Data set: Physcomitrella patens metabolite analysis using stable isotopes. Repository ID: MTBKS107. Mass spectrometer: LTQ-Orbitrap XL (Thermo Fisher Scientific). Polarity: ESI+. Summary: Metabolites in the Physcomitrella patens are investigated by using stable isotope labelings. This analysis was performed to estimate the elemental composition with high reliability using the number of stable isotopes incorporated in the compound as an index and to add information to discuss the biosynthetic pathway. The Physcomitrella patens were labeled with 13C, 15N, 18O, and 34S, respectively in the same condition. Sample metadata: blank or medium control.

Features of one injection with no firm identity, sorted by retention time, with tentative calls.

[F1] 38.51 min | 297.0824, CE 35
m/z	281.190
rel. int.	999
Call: Reads as siloxane background ion. This scan alone may not settle the call.

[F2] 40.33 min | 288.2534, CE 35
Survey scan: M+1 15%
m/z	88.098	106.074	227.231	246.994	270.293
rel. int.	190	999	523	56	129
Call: Ion formula probably C16H34NO3+. This scan alone may not settle the call. Some main peaks are unassigned, so the spectrum may be mixed.

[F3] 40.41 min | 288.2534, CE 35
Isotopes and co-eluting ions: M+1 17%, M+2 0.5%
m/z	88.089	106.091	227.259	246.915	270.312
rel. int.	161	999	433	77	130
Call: Ion formula probably C16H34NO3+. Some main peaks are unassigned, so the spectrum may be mixed.

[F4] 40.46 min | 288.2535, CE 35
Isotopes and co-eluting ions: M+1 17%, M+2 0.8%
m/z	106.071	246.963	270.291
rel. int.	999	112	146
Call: Ion formula probably C16H34NO3+. This scan alone may not settle the call. Some main peaks are unassigned, so the spectrum may be mixed.

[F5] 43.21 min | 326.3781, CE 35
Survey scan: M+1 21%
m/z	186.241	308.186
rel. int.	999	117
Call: Ion formula probably C22H48N+. Some main peaks are unassigned, so the spectrum may be mixed.

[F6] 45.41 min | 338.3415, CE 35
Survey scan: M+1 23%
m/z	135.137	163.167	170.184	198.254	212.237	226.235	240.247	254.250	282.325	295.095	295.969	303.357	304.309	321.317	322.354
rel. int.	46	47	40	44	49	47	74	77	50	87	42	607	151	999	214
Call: Ion formula probably C22H44NO+.
Annotated peaks: 321.317: C22H41O+ (loss of NH3); 254.250: C16H32NO+ (loss of C6H12); 212.237: C14H30N+

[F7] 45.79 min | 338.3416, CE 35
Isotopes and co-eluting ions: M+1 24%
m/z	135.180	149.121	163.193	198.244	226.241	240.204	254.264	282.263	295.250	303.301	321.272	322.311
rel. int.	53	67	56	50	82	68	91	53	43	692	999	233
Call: Ion formula probably C22H44NO+. This scan alone may not settle the call. Some main peaks are unassigned, so the spectrum may be mixed.

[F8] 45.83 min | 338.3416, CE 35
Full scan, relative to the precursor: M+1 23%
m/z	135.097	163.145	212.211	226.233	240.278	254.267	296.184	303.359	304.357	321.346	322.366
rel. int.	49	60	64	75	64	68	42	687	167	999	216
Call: Ion formula probably C22H44NO+. This scan alone may not settle the call. Some main peaks are unassigned, so the spectrum may be mixed.
